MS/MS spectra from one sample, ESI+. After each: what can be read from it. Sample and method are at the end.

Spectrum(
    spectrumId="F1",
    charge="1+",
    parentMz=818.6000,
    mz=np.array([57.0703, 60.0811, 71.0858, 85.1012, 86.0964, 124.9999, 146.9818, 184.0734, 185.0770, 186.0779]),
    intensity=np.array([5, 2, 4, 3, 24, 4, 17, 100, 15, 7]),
    annotation=["C4H9+", "", "C5H11+", "", "C5H12N+", "C2H6O4P+", "", "C5H15NO4P+", "", ""]
)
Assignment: C48H85NO7P+; most likely C48H84NO7P as [M+H]+. No structure assigned. Likely class: Glycerophospholipids. Retention time: 7.7 min.

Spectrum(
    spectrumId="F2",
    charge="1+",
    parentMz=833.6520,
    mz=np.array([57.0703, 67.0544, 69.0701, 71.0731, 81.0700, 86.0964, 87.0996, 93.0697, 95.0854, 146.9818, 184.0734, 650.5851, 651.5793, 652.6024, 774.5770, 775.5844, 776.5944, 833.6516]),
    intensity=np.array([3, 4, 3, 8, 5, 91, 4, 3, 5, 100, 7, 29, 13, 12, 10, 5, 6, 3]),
    annotation=["", "C5H7+", "", "", "C6H9+", "C5H12N+", "", "", "C7H11+", "C2H5NaO4P+", "", "", "", "", "C44H82NNaO6P+", "", "C44H84NNaO6P+", "precursor"]
)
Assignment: C47H91N2NaO6P+; most likely C47H91N2O6P as [M+Na]+. No structure assigned. Likely class: Sphingolipids. This scan alone may not settle the call. Retention time: 7.7 min.

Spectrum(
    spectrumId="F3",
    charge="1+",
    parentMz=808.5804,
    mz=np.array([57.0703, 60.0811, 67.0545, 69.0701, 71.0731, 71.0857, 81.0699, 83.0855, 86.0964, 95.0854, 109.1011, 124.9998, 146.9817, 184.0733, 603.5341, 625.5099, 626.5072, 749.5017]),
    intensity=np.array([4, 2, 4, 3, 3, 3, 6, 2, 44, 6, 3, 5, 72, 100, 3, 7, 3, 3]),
    annotation=["", "", "C5H7+", "", "", "", "C6H9+", "", "C5H12N+", "C7H11+", "", "", "C2H5NaO4P+", "", "", "", "", ""]
)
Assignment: Best ion formula, uncertain: C44H84NNaO8P+. Retention time: 7.7 min.

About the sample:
Acquired on: Q Exactive
Method: C18 RP-UHPLC, positive mode, Q Exactive
Run type: blank
Study: ONR HumanStudy
Keywords: Sleep
